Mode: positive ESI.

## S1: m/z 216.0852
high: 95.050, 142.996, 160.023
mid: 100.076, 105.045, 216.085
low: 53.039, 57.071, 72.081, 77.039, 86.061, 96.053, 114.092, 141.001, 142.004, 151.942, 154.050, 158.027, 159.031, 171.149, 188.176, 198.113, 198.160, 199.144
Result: Mass differences fit C4H8 to 160.023. Small ions: 105.045 C6H5N2+, 100.076 C5H10NO+, 95.050 C6H7O+. Observed at 40 s.

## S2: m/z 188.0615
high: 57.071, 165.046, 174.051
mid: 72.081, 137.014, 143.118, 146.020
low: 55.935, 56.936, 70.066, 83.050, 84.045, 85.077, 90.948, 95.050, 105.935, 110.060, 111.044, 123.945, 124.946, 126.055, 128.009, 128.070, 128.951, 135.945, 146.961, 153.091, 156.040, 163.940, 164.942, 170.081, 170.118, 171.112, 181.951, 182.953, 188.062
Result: Small ions: 128.070 C6H10NO2+. Observed at 41 s.

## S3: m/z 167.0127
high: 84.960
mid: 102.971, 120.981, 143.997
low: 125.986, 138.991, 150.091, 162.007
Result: Reads as inorganic or metal-containing ion. Estimated probability 0.80. Observed at 43 s.

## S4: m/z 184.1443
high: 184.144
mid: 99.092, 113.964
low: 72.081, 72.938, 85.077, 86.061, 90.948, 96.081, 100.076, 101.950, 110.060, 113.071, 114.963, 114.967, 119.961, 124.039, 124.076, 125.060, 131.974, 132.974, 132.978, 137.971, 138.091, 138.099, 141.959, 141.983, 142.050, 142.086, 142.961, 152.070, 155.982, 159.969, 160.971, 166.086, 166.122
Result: Ion formula probably C9H18N3O+. The call may need more than this one scan. Observed at 44 s.

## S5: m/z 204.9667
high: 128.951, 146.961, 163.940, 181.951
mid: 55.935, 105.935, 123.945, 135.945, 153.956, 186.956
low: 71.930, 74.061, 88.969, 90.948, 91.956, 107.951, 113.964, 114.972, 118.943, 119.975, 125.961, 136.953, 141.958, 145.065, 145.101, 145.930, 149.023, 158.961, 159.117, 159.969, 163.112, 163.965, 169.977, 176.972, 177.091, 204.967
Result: Reads as inorganic or metal-containing ion. Estimated probability 0.80. Observed at 45 s.

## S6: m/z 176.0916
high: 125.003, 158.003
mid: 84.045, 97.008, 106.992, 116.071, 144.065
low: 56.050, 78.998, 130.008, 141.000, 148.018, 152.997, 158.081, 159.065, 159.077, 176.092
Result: Likely formula C7H13NO4 ([M+H]+, ion C7H14NO4+). Much of the strong signal is not assigned to this ion. Observed at 47 s.

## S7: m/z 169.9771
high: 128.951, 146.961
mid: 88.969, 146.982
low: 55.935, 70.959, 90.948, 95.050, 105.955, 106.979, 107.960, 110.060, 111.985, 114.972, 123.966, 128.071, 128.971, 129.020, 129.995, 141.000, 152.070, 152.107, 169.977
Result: Reads as inorganic or metal-containing ion. Estimated probability 0.80. Observed at 48 s.

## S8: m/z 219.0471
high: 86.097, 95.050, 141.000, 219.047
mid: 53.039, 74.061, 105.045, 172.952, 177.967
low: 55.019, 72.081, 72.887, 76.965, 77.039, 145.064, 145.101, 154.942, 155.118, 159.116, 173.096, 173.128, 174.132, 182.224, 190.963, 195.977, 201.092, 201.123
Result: Mass differences fit C6H6 to 141.000. Small ions: 95.050 C6H7O+. Observed at 48 s.

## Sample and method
Source given for the study: environmental samples
Study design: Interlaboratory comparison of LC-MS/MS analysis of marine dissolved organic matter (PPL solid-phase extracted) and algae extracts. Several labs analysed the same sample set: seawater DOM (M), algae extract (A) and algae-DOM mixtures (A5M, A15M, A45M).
Sample: extract: PPL solid-phase extraction; material: algae extract; method: laboratory 8
Title: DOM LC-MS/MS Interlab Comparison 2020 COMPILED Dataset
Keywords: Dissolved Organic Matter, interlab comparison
